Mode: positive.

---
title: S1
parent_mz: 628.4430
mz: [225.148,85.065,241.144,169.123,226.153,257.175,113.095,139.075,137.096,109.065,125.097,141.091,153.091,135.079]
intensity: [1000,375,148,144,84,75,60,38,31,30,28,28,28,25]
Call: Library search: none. No confident formula. By mass alone: 169.123 C10H17O2+, 85.065 C5H9O+. RT 8.4 min.

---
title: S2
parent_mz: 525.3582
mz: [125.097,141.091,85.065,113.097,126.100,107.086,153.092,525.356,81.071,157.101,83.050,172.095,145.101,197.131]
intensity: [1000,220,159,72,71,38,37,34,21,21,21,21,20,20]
ann: ["C8H13O+","C8H13O2+","C5H9O+",null,null,null,null,"precursor",null,null,null,null,null,null]
Call: Ion formula probably C33H49O5+. Another ion of the same compound would help confirm this. (p = 0.88). RT 8.4 min.

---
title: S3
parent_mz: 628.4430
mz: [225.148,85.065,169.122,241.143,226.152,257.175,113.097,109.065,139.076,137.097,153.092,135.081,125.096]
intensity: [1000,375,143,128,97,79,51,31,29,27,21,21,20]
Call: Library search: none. Ranked ion formulas (unconfirmed): C34H62NO9+, score 0.45. By mass alone: 113.097 C7H13O+, 85.065 C5H9O+. RT 8.4 min.

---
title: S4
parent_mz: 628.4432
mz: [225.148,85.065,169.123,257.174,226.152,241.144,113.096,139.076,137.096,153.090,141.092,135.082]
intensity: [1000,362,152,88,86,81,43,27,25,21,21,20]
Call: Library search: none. No confident formula. By mass alone: 169.123 C10H17O2+, 85.065 C5H9O+. RT 8.4 min.

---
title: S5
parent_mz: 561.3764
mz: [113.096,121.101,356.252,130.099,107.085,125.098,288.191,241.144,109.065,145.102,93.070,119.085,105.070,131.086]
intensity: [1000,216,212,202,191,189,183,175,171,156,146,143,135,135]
ann: ["C7H13O+","C9H13+",null,null,"C8H11+",null,null,"C13H21O4+","C7H9O+","C11H13+","C7H9+","C9H11+","C8H9+","C10H11+"]
Call: Ion formula probably C33H53O7+. A better scan would help confirm this. (p = 0.68). RT 8.4 min.

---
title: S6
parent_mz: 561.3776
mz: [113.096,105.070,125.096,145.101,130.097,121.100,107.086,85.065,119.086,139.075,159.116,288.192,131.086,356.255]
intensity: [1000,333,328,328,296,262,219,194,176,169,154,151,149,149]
ann: ["C7H13O+","C8H9+","C8H13O+","C11H13+",null,"C9H13+","C8H11+","C5H9O+","C9H11+","C8H11O2+","C12H15+",null,"C10H11+",null]
Call: Ion formula probably C33H53O7+. A better scan would help confirm this. (p = 0.71). RT 8.5 min.

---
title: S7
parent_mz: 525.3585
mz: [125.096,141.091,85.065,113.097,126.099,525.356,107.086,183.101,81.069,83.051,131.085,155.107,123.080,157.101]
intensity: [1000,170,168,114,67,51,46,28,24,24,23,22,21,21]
ann: ["C8H13O+","C8H13O2+","C5H9O+","C7H13O+",null,"precursor","C8H11+",null,null,null,null,null,null,null]
Call: Ion formula probably C33H49O5+. Another ion of the same compound would help confirm this. (p = 0.86). RT 8.5 min.

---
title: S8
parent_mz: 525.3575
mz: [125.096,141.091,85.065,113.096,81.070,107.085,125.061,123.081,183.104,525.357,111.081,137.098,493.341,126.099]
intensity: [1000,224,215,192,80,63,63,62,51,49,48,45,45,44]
ann: ["C8H13O+","C8H13O2+","C5H9O+","C7H13O+","C6H9+","C8H11+",null,"C8H11O+",null,"precursor","C7H11O+",null,null,null]
Call: Ion formula probably C33H49O5+. Another ion of the same compound would help confirm this. (p = 0.89). RT 8.5 min.

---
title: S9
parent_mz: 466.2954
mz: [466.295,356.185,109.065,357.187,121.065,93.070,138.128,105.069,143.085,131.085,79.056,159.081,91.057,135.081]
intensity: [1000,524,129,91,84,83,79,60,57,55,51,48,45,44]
ann: ["precursor","C21H26NO4+","C7H9O+",null,"C8H9O+","C7H9+","C9H16N+","C8H9+","C11H11+","C10H11+",null,"C11H11O+",null,"C9H11O+"]
Call: Ion formula probably C29H40NO4+. (p = 0.70). RT 8.5 min.
Candidates for C29H39NO4 [M+H]+, with the chance of each: Heronamide A, CCCC=CC=CCC1CC(O)C2C3C(C)=CC4C=CC(O)C(O)C4C(C)=CC=CC3C(=O)N12, p=9%; Nivelactam B, CCCC=CC=CCC1CC(O)C(O)C2C(C)=CC3C=CC4OC4C3C(C)=CC=CC2C(=O)N1, p=5%; not listed, p=86%

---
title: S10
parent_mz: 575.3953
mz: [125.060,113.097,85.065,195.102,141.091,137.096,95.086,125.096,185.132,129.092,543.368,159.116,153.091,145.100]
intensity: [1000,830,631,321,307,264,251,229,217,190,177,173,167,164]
ann: ["C7H9O2+","C7H13O+","C5H9O+","C11H15O3+","C8H13O2+","C9H13O+","C7H11+","C8H13O+","C14H17+","C7H13O2+","C33H51O6+","C12H15+","C9H13O2+",null]
Call: Ion formula probably C34H55O7+. (p = 0.79). RT 8.6 min.

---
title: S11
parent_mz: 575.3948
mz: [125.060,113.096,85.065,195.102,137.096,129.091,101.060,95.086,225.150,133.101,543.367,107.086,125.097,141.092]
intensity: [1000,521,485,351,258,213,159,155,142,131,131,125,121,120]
ann: ["C7H9O2+","C7H13O+","C5H9O+","C11H15O3+","C9H13O+","C7H13O2+","C5H9O2+","C7H11+",null,"C10H13+","C33H51O6+","C8H11+","C8H13O+",null]
Call: Ion formula probably C34H55O7+. (p = 0.79). RT 8.6 min.

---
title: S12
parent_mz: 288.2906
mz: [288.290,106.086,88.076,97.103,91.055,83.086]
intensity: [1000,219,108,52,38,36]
ann: ["precursor","C4H12NO2+","C4H10NO+",null,null,"C6H11+"]
Call: Ion formula C17H38NO2+; adduct and structure open. (p = 1.00). RT 8.7 min.
Candidates for C17H34O2 [M+NH4]+, with the chance of each: Methyl hexadecanoate, CCCCCCCCCCCCCCCC(=O)OC, p=30%; FA 17:0, CCCCCCCCCCCCCCCCC(=O)O, p=18%; not listed, p=52%

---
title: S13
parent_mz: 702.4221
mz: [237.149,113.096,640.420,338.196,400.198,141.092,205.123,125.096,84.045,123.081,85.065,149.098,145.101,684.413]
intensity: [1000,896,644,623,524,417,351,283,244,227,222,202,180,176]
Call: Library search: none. Ranked ion formulas (unconfirmed): C39H60NO10+, score 0.50. Neutral losses: H2O to 684.413. By mass alone: 145.101 C11H13+, 141.092 C8H13O2+, 123.081 C8H11O+, 84.045 C4H6NO+. RT 8.7 min.

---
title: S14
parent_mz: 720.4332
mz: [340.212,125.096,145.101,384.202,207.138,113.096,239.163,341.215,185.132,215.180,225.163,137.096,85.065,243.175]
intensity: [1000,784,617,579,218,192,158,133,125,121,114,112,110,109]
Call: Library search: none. Ranked ion formulas (unconfirmed): C39H62NO11+, score 0.57. Top candidate: [M+H]+ of C39H61NO11. Assuming C39H62NO11+: peaks explained: 384.202 C19H30NO7+, 340.212 C18H30NO5+, 243.175 C17H23O+, 239.163 C14H23O3+, 225.163 C17H21+, 215.180 C16H23+, 207.138 C13H19O2+, 185.132 C14H17+, 145.101 C11H13+, 137.096 C9H13O+, 125.096 C8H13O+, 113.096 C7H13O+, 85.065 C5H9O+. RT 8.7 min.

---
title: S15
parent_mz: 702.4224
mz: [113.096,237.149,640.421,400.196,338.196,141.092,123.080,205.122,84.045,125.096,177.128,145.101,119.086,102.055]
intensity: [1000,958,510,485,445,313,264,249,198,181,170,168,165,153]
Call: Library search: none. Ranked ion formulas (unconfirmed): C39H60NO10+, score 0.47. By mass alone: 145.101 C11H13+, 141.092 C8H13O2+, 125.096 C8H13O+, 119.086 C9H11+, 102.055 C4H8NO2+, 84.045 C4H6NO+. RT 8.7 min.

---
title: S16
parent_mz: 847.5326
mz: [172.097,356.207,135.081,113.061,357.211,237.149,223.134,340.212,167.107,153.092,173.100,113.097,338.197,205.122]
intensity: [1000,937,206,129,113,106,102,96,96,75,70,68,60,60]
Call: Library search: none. No confident formula. By mass alone: 172.097 C8H14NO3+, 135.081 C9H11O+, 113.097 C7H13O+, 113.061 C6H9O2+. RT 8.9 min.

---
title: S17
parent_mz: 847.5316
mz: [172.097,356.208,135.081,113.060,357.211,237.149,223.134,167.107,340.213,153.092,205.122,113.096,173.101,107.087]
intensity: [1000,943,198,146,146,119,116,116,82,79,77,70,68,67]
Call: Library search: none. No confident formula. By mass alone: 172.097 C8H14NO3+, 153.092 C9H13O2+, 135.081 C9H11O+, 113.060 C6H9O2+, 107.087 C8H11+. RT 8.9 min.

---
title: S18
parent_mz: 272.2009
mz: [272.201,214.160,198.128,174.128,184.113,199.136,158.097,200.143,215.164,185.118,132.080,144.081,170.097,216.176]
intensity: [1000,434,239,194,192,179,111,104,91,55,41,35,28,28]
ann: ["precursor","C15H20N+","C14H16N+","C12H16N+","C13H14N+","C14H17N+•","C11H12N+","C14H18N+",null,null,"C9H10N+","C10H10N+","C12H12N+","C15H22N+"]
Call: Ion formula probably C18H26NO+. A better scan would help confirm this. (p = 0.83). RT 8.9 min.

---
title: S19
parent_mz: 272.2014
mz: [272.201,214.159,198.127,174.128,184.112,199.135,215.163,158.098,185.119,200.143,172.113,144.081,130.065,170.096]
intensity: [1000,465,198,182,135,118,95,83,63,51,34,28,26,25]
ann: ["precursor","C15H20N+","C14H16N+","C12H16N+","C13H14N+","C14H17N+•",null,null,null,"C14H18N+","C12H14N+","C10H10N+","C9H8N+","C12H12N+"]
Call: Ion formula probably C18H26NO+. A better scan would help confirm this. (p = 0.82). RT 8.9 min.

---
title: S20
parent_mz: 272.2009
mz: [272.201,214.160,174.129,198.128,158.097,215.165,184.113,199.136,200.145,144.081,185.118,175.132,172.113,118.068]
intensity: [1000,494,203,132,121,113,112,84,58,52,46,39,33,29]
ann: ["precursor","C15H20N+",null,"C14H16N+","C11H12N+",null,"C13H14N+","C14H17N+•",null,"C10H10N+",null,null,"C12H14N+",null]
Call: Ion formula probably C18H26NO+. A better scan would help confirm this. (p = 0.83). RT 8.9 min.

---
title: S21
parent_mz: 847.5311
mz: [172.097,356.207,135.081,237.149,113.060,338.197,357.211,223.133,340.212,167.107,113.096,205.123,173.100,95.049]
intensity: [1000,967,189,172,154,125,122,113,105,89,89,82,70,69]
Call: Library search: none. No confident formula. RT 9.0 min.

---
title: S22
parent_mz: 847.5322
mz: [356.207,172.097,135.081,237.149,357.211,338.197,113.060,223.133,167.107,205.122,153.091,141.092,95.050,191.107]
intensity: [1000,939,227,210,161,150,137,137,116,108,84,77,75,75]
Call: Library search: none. No confident formula. By mass alone: 141.092 C8H13O2+, 113.060 C6H9O2+, 95.050 C6H7O+. RT 9.0 min.

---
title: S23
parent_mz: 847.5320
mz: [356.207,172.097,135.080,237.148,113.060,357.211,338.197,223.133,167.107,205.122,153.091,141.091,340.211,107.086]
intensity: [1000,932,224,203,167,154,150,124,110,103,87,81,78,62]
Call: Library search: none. No confident formula. By mass alone: 141.091 C8H13O2+, 107.086 C8H11+. RT 9.0 min.

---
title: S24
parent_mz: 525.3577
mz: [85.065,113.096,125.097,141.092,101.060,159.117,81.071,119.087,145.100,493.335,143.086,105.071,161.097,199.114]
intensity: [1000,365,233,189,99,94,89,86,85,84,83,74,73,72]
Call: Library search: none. No confident formula. By mass alone: 159.117 C12H15+, 145.100 C11H13+, 143.086 C11H11+, 141.092 C8H13O2+, 125.097 C8H13O+, 105.071 C8H9+, 85.065 C5H9O+, 81.071 C6H9+. RT 9.0 min.

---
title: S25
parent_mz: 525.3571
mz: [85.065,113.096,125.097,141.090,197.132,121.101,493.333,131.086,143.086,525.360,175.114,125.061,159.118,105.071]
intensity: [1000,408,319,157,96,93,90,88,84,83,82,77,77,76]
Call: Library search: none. Ranked ion formulas (unconfirmed): C33H49O5+, score 0.88. Top candidate: [M+H]+ of C33H48O5. Assuming C33H49O5+: fragment formulas: 493.333 C32H45O4+, 197.132 C15H17+, 159.118 C12H15+, 143.086 C11H11+, 141.090 C8H13O2+, 131.086 C10H11+, 125.097 C8H13O+, 125.061 C7H9O2+, 121.101 C9H13+, 113.096 C7H13O+, 105.071 C8H9+, 85.065 C5H9O+. RT 9.1 min.

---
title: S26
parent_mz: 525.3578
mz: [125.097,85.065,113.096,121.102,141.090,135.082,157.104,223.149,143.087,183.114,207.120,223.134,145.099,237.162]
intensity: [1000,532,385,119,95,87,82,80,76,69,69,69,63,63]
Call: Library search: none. No confident formula. By mass alone: 125.097 C8H13O+, 121.102 C9H13+. RT 9.1 min.

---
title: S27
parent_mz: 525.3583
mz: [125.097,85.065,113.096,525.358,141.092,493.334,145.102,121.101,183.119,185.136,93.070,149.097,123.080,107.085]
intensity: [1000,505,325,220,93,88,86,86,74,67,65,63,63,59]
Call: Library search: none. No confident formula. By mass alone: 149.097 C10H13O+, 141.092 C8H13O2+, 125.097 C8H13O+, 121.101 C9H13+, 113.096 C7H13O+, 107.085 C8H11+, 93.070 C7H9+, 85.065 C5H9O+. RT 9.1 min.

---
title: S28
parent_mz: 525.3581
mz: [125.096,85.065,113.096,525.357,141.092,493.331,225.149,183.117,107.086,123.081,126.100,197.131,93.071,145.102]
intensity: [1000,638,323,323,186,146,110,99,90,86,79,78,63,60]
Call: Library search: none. No confident formula. Neutral losses: CH4O to 493.331. By mass alone: 145.102 C11H13+, 107.086 C8H11+, 93.071 C7H9+, 85.065 C5H9O+. RT 9.2 min.

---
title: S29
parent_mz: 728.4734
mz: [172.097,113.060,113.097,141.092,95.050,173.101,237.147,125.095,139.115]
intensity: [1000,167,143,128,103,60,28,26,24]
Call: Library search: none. No confident formula. By mass alone: 172.097 C8H14NO3+, 141.092 C8H13O2+, 113.097 C7H13O+, 113.060 C6H9O2+, 95.050 C6H7O+. RT 9.2 min.

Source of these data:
Organism or sample type: Streptomyces sp. BRA-346
Acquired on: ESI-qQTOF Impact II
Medium: ISP2
Method: positive mode UPLC-MS/MS
Extract: ethyl acetate crude extract
Title: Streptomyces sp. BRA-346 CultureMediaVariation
Tags: Marine Bacteria, Epoxyketone peptides, Proteasome inhibitors, Lipopeptides, Metabolomics, NP3_MS_Workflow
Accession: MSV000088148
